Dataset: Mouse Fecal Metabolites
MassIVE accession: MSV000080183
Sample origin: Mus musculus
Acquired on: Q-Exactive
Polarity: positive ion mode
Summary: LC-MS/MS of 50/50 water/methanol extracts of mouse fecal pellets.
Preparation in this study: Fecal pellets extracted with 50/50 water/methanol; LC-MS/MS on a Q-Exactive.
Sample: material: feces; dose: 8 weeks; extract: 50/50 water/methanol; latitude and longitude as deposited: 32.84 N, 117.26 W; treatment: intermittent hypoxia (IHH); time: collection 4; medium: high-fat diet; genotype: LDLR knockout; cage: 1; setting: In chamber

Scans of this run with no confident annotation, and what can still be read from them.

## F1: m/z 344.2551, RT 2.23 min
69.0702 | 3; 70.0654 | 6 C4H8N+; 72.0810 | 8 C4H10N+
74.0603 | 2; 84.0809 | 3; 86.0965 | 100 C5H12N+
87.0997 | 6; 101.0710 | 4 C4H9N2O+; 120.0808 | 3
129.1023 | 3; 143.1180 | 2; 187.1443 | 27 C9H19N2O2+
199.1807 | 39 C11H23N2O+; 200.1841 | 5; 215.1389 | 6 C10H19N2O3+
227.1753 | 14 C12H23N2O2+; 231.1702 | 5 C11H23N2O3+
What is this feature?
[M+H]+ of C17H33N3O4; a weak lead is Leu-Ile-Val, CCC(C)C(NC(=O)C(N)CC(C)C)C(=O)NC(C(=O)O)C(C)C or something close to it. (p = 0.52).
Structure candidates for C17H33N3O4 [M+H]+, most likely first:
- 0.05 Leu-Leu-Val, CC(C)CC(N)C(=O)NC(CC(C)C)C(=O)NC(C(=O)O)C(C)C
- 0.03 Ile-Leu-Val, CCC(C)C(N)C(=O)NC(CC(C)C)C(=O)NC(C(=O)O)C(C)C
- 0.03 Leu-Ile-Val, CCC(C)C(NC(=O)C(N)CC(C)C)C(=O)NC(C(=O)O)C(C)C
- 0.89 other

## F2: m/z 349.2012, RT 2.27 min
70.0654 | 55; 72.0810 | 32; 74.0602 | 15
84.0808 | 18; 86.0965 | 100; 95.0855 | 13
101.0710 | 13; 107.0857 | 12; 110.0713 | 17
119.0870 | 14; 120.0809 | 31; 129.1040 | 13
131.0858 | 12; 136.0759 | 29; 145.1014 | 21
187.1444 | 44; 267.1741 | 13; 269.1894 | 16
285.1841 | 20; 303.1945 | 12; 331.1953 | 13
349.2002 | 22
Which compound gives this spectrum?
Mass differences fit CH2O2 to 303.1945, CH2O2 + H2O to 285.1841. By mass alone: 145.1014 C11H13+, 131.0858 C10H11+, 120.0809 C8H10N+, 107.0857 C8H11+, 101.0710 C4H9N2O+, 95.0855 C7H11+, 86.0965 C5H12N+, 84.0808 C5H10N+, 74.0602 C3H8NO+, 72.0810 C4H10N+, 70.0654 C4H8N+.

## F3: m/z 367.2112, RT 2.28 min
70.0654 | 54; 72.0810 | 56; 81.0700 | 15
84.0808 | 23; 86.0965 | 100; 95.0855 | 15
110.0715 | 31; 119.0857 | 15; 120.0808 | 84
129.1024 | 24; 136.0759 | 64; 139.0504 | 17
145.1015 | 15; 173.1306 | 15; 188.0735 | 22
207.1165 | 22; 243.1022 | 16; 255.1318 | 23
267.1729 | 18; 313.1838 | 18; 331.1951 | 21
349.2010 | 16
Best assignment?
Mass differences fit H2O to 349.2010. By mass alone: 145.1015 C11H13+, 120.0808 C8H10N+, 119.0857 C9H11+, 95.0855 C7H11+, 86.0965 C5H12N+, 84.0808 C5H10N+, 81.0700 C6H9+, 72.0810 C4H10N+, 70.0654 C4H8N+.

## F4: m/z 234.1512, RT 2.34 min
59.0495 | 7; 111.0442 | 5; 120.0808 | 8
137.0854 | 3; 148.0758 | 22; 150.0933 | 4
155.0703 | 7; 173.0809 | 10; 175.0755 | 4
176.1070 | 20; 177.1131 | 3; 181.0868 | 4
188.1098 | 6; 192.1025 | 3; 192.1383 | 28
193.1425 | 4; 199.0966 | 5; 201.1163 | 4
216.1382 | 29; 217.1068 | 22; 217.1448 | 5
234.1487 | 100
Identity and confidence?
Mass differences fit C2H6O to 188.1098. By mass alone: 59.0495 C3H7O+.

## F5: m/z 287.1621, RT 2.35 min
70.0654 | 24 C4H8N+; 72.0811 | 26 C4H10N+; 81.0707 | 15 C6H9+
84.0809 | 15 C5H10N+; 85.0397 | 30 C3H5N2O+; 86.0965 | 100 C5H12N+
93.0700 | 12 C7H9+; 95.0855 | 14 C7H11+; 107.0493 | 12 C7H7O+
107.0856 | 14 C8H11+; 110.0714 | 13; 120.0822 | 13
121.0650 | 17 C8H9O+; 123.0442 | 43 C7H7O2+; 129.1040 | 10
133.1032 | 13; 145.1014 | 14 C11H13+; 149.0617 | 17
157.0781 | 19; 203.0817 | 46 C11H11N2O2+ loss of C2H12O3; 269.1899 | 22
287.1656 | 18
Best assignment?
Best ion formula, uncertain: C13H23N2O5+. This scan alone may not settle the call. (p = 0.74)

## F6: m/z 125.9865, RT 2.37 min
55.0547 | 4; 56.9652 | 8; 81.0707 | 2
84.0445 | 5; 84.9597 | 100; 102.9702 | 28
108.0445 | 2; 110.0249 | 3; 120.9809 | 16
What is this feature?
Likely calcium adduct ion: CaC3H4NO2+. (p = 0.65)

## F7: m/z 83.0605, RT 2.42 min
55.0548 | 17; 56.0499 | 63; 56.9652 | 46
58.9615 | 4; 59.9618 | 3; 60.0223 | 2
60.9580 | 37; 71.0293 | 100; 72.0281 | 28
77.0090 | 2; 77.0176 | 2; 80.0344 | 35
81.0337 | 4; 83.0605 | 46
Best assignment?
Composition C4H7N2+; not identified further. This scan alone may not settle the call. Some main peaks are unassigned, so the spectrum may be mixed.

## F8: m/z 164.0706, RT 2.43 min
91.0541 | 3; 95.0491 | 3; 116.9664 | 4
120.0446 | 3; 120.0808 | 11 C8H10N+ loss of CO2; 123.0440 | 5 C7H7O2+ loss of C2H3N
131.0495 | 4; 136.0759 | 100 C8H10NO+ loss of CO; 137.0795 | 11
139.9822 | 8; 140.0706 | 3; 141.9787 | 3
142.9673 | 5; 147.0442 | 3; 164.0704 | 27 C9H10NO2+ (precursor)
What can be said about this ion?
[M+H-H2O]+ of C9H11NO3; a weak lead is Tyrosine, NC(Cc1ccc(O)cc1)C(=O)O or something close to it. (p = 0.57).
Structure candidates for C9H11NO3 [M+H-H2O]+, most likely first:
- 0.07 Tyrosine, NC(Cc1ccc(O)cc1)C(=O)O
- 0.03 3-Hydroxyphenylalanine, NC(Cc1cccc(O)c1)C(=O)O
- 0.90 other

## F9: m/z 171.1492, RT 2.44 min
55.0547 | 11 C4H7+; 56.9657 | 4; 70.0653 | 10 C4H8N+
72.0446 | 53 C3H6NO+ loss of C6H13N; 79.0551 | 5 C6H7+ loss of C3H12N2O; 83.0857 | 13 C6H11+ loss of C3H8N2O
86.0965 | 8 C5H12N+ loss of C4H7NO; 89.0709 | 76 C3H9N2O+ loss of C6H10; 89.9409 | 5
107.0868 | 6; 107.9516 | 5; 109.1026 | 7
111.0454 | 7; 122.0193 | 25; 125.0978 | 5
125.9629 | 6; 130.9682 | 8; 132.0054 | 6
148.9771 | 34; 150.0142 | 39; 155.0718 | 4
171.1491 | 100 C9H19N2O+ (precursor)
Best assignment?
Tentatively 3-Cyclohexyl-1,1-dimethylurea, CN(C)C(=O)NC1CCCCC1 (C9H18N2O, [M+H]+). (p = 0.61).
Structure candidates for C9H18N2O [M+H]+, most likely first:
- 0.61 3-Cyclohexyl-1,1-dimethylurea, CN(C)C(=O)NC1CCCCC1
- 0.39 other

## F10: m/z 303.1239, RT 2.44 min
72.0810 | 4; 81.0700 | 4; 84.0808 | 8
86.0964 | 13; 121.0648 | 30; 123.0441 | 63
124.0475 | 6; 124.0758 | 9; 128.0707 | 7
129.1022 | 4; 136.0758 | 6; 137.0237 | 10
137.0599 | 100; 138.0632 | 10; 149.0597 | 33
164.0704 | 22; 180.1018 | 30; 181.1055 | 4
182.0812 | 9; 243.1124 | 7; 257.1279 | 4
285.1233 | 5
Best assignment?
By mass alone: 86.0964 C5H12N+, 84.0808 C5H10N+.

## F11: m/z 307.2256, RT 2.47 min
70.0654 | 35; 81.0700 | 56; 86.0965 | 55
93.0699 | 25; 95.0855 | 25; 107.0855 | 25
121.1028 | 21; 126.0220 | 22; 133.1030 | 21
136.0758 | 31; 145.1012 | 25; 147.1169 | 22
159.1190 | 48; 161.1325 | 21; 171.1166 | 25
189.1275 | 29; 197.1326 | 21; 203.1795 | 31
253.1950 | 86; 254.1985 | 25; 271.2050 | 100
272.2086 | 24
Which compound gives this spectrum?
Mass differences fit 2 H2O to 271.2050, 3 H2O to 253.1950. By mass alone: 161.1325 C12H17+, 147.1169 C11H15+, 145.1012 C11H13+, 107.0855 C8H11+, 95.0855 C7H11+, 93.0699 C7H9+, 86.0965 C5H12N+, 81.0700 C6H9+, 70.0654 C4H8N+.

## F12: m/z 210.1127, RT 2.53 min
81.0337 | 10 C5H5O+; 81.0699 | 9 C6H9+; 83.0864 | 7 C6H11+
86.0965 | 9 C5H12N+; 91.0542 | 11 C7H7+; 95.0855 | 12 C7H11+
97.0648 | 14 C6H9O+; 105.0712 | 8; 119.0872 | 7
123.0806 | 10 C8H11O+ loss of C3H5NO2; 124.0759 | 100 C7H10NO+ loss of C4H6O2; 125.0808 | 12
147.1191 | 6; 164.1070 | 34 C10H14NO+ loss of CH2O2; 165.0910 | 11 C10H13O2+ loss of CH3NO
165.1124 | 6; 167.0726 | 6; 175.1148 | 6
192.1022 | 22 C11H14NO2+ loss of H2O; 193.1255 | 9; 194.1212 | 7
210.1126 | 43 C11H16NO3+ (precursor)
What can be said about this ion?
Ion C11H16NO3+, likely [M+H]+ of C11H15NO3; structure open. (p = 0.81)

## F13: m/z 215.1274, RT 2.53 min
67.0546 | 11 C5H7+; 71.0859 | 8 C5H11+; 81.0708 | 7 C6H9+
85.0397 | 12; 87.0553 | 8; 91.0542 | 19 C7H7+
93.0709 | 9 C7H9+; 105.0701 | 11 C8H9+; 107.0868 | 17
109.1025 | 25; 114.1280 | 9; 125.0964 | 7 C8H13O+ loss of C3H6O3
133.1014 | 100 C10H13+ loss of CH6O4; 134.1046 | 13; 142.1228 | 17
143.0873 | 7; 151.1118 | 54 C10H15O+ loss of CH2O2 + H2O; 152.1172 | 10
161.0984 | 18; 179.1094 | 13; 197.1176 | 11 C11H17O3+ loss of H2O
215.1276 | 84 C11H19O4+ (precursor)
What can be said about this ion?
A weak lead: FA 11:2;O2, C11H18O4, [M+H]+. (p = 0.62)

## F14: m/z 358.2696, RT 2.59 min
86.0965 | 100 C5H12N+; 87.0997 | 7; 199.1808 | 44 C11H23N2O+
200.1843 | 7; 227.1754 | 16 C12H23N2O2+; 228.1787 | 3
245.1856 | 5 C12H25N2O3+
Identity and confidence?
Ion C18H36N3O4+, likely [M+H]+ of C18H35N3O4; structure open. (p = 0.99).
Structure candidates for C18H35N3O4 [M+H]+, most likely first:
- 0.15 Leu-leu-leu, CC(C)CC(N)C(=O)NC(CC(C)C)C(=O)NC(CC(C)C)C(=O)O
- 0.04 Ile-Ile-Ile, CCC(C)C(N)C(=O)NC(C(=O)NC(C(=O)O)C(C)CC)C(C)CC
- 0.81 other

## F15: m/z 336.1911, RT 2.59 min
70.0654 | 4 C4H8N+; 72.0810 | 4 C4H10N+; 84.0808 | 2
86.0965 | 64 C5H12N+; 87.0996 | 4; 120.0809 | 73 C8H10N+
121.0843 | 7; 124.0760 | 3; 126.0221 | 6
132.1022 | 4 C6H14NO2+; 143.1180 | 100 C7H15N2O+; 144.1218 | 9
166.0863 | 36 C9H12NO2+; 167.0900 | 4; 171.1128 | 18 C8H15N2O2+
172.1162 | 2; 177.1022 | 18 C10H13N2O+; 178.1063 | 2
189.1240 | 3; 194.0810 | 3; 205.0973 | 6 C11H13N2O2+
Best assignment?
[M+H]+ of C17H25N3O4; a weak lead is Gly-Leu-Phe, CC(C)CC(NC(=O)CN)C(=O)NC(Cc1ccccc1)C(=O)O or something close to it. (p = 0.52).
Structure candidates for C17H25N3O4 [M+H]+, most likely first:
- 0.29 Gly-Leu-Phe, CC(C)CC(NC(=O)CN)C(=O)NC(Cc1ccccc1)C(=O)O
- 0.05 Gly-Phe-Leu, CC(C)CC(NC(=O)C(Cc1ccccc1)NC(=O)CN)C(=O)O
- 0.05 Gly-Phe-Ile, CCC(C)C(NC(=O)C(Cc1ccccc1)NC(=O)CN)C(=O)O
- 0.05 Gly-Ile-Phe, CCC(C)C(NC(=O)CN)C(=O)NC(Cc1ccccc1)C(=O)O
- 0.56 other

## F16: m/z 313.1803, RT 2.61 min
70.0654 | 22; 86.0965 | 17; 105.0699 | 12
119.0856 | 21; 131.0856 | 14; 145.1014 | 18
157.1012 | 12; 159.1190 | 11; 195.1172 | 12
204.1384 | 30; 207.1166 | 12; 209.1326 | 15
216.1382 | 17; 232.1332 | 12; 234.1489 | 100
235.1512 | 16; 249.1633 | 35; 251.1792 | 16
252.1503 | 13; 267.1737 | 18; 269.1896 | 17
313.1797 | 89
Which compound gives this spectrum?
Mass differences fit CO2 to 269.1896, CH2O2 to 267.1737, CH2O2 + H2O to 249.1633. By mass alone: 157.1012 C12H13+, 145.1014 C11H13+, 131.0856 C10H11+, 119.0856 C9H11+, 105.0699 C8H9+, 86.0965 C5H12N+, 70.0654 C4H8N+.

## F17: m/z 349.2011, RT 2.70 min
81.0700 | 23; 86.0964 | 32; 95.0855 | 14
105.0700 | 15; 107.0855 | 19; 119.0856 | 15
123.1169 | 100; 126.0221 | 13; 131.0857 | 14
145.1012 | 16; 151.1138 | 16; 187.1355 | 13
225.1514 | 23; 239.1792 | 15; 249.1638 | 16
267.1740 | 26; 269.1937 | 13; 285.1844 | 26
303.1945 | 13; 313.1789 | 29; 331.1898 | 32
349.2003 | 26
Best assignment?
Mass differences fit H2O to 331.1898, 2 H2O to 313.1789, CH2O2 to 303.1945, CH2O2 + H2O to 285.1844. By mass alone: 145.1012 C11H13+, 131.0857 C10H11+, 123.1169 C9H15+, 119.0856 C9H11+, 107.0855 C8H11+, 105.0700 C8H9+, 95.0855 C7H11+, 86.0964 C5H12N+, 81.0700 C6H9+. Ranked ion formulas (unconfirmed): C21H25N4O+ 0.39.

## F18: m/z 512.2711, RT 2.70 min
70.0654 | 63 C4H8N+; 72.0811 | 33 C4H10N+; 84.0445 | 13 C4H6NO+
86.0965 | 94 C5H12N+; 110.0714 | 19; 120.0811 | 37 C8H10N+
126.0221 | 100 C2H8NO3S+; 136.0761 | 23 C8H10NO+; 137.0618 | 14
137.0980 | 11; 157.1032 | 10; 157.1356 | 10
169.1007 | 11 C13H13+; 180.1021 | 14 C10H14NO2+; 185.1324 | 10 C14H17+
208.0639 | 28 C7H14NO4S+; 209.1326 | 23 C16H17+; 215.1394 | 21
333.2206 | 37 C24H29O+; 335.2365 | 18 C24H31O+; 351.2317 | 24 C24H31O2+
476.2473 | 14 C26H38NO5S+ loss of 2 H2O
Identity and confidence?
Best ion formula, uncertain: C26H42NO7S+. This scan alone may not settle the call. (p = 0.69)

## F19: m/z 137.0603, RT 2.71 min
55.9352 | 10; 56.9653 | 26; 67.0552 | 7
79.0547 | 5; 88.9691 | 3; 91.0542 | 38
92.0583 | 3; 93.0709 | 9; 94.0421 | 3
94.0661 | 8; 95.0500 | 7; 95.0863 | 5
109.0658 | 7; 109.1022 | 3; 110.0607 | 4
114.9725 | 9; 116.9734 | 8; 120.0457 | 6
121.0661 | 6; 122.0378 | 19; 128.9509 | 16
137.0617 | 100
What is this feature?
Mass differences fit CO to 109.0658, C2H2O to 95.0500, CO2 to 93.0709, CH2O2 to 91.0542. By mass alone: 109.0658 C7H9O+, 95.0500 C6H7O+, 93.0709 C7H9+, 91.0542 C7H7+, 79.0547 C6H7+, 67.0552 C5H7+.

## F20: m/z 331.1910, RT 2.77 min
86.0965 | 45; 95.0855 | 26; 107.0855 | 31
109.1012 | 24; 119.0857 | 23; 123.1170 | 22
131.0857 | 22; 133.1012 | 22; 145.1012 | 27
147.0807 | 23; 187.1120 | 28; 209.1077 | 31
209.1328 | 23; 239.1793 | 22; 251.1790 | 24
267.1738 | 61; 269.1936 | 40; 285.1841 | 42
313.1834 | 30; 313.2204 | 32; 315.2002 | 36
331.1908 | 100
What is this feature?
Mass differences fit CH2O2 + H2O to 267.1738. By mass alone: 145.1012 C11H13+, 133.1012 C10H13+, 131.0857 C10H11+, 123.1170 C9H15+, 119.0857 C9H11+, 109.1012 C8H13+, 107.0855 C8H11+, 95.0855 C7H11+, 86.0965 C5H12N+.

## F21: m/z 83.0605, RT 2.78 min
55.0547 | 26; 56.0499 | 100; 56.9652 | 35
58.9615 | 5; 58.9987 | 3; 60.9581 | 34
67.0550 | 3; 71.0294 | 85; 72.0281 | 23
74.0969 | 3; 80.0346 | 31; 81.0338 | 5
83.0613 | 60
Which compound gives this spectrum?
Composition C4H7N2+; not identified further. This scan alone may not settle the call. Some main peaks are unassigned, so the spectrum may be mixed.

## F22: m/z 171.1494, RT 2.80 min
55.0547 | 23 C4H7+; 56.9652 | 12; 67.0546 | 10 C5H7+
69.0708 | 7 C5H9+; 72.0446 | 61 C3H6NO+ loss of C6H13N; 79.0551 | 7 C6H7+ loss of C3H12N2O
81.0708 | 6 C6H9+ loss of C3H10N2O; 83.0856 | 28 C6H11+ loss of C3H8N2O; 89.0710 | 88 C3H9N2O+ loss of C6H10
97.1012 | 23 C7H13+ loss of C2H6N2O; 107.0866 | 8 C8H11+ loss of CH8N2O; 109.1013 | 30 C8H13+ loss of CH6N2O
122.0194 | 24; 125.0978 | 9; 130.9681 | 11
131.0873 | 6; 132.0054 | 11; 145.1031 | 7
148.9771 | 26; 150.0144 | 45; 168.0393 | 25
171.1492 | 100 C9H19N2O+ (precursor)
Identity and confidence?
Tentatively 3-Cyclohexyl-1,1-dimethylurea, CN(C)C(=O)NC1CCCCC1 (C9H18N2O, [M+H]+). (p = 0.60).
Structure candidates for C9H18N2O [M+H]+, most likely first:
- 0.60 3-Cyclohexyl-1,1-dimethylurea, CN(C)C(=O)NC1CCCCC1
- 0.40 other
